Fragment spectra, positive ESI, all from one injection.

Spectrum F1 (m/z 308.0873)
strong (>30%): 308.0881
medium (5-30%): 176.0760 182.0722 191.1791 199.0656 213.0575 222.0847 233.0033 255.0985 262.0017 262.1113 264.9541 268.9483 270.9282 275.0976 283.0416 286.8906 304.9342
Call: Ion formula C16H15NNaO4+; adduct and structure open. This ion alone may not settle the call. tR 4.9 min.

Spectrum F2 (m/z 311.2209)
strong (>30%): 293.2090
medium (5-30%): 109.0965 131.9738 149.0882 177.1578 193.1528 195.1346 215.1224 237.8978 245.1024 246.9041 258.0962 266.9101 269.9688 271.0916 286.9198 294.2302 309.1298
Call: C18H31O4+; most likely C18H30O4 as [M+H]+. No structure assigned. tR 6.9 min.
Peak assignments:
  293.2090 = C18H29O3+

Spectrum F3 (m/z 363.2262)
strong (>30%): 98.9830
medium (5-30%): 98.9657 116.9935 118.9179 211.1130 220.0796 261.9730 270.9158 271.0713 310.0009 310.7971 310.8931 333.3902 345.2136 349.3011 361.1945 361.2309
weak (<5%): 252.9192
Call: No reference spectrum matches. Formula candidates: C18H36O5P+, score 0.12. tR 7.8 min.

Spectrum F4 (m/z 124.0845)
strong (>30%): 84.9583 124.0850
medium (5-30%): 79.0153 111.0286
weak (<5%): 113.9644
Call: Likely inorganic or metal-containing ion. This scan alone may not settle the call. tR 8.6 min.

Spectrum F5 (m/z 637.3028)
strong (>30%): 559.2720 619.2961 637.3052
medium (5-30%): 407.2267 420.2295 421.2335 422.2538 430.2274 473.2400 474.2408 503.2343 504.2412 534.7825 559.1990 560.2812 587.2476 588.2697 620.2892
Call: Tentative composition C37H41N4O6+. This scan alone may not settle the call. tR 10.9 min.

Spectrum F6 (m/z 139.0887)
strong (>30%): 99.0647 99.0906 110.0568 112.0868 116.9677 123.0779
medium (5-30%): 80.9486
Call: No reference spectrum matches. No confident formula. tR 13.4 min.

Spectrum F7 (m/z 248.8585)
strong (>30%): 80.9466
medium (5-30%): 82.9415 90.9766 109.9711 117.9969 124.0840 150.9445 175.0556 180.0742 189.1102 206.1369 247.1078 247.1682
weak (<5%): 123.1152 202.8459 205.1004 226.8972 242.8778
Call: Likely inorganic or metal-containing ion. This scan alone may not settle the call. tR 14.1 min.

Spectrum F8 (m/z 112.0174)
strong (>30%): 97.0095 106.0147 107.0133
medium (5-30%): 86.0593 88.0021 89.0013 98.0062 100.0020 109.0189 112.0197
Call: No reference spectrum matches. No confident formula. tR 14.3 min.

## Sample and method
Source: Citrus sinensis
Mass spectrometer: maXis 4G
Preparation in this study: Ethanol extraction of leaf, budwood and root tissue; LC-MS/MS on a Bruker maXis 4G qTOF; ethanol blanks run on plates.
Material: Roots
Extract: ethanol
Genotype: rootstock Swingle
Strain: Valencia scion
Setting: orchard grove
Disease rating: 5
Data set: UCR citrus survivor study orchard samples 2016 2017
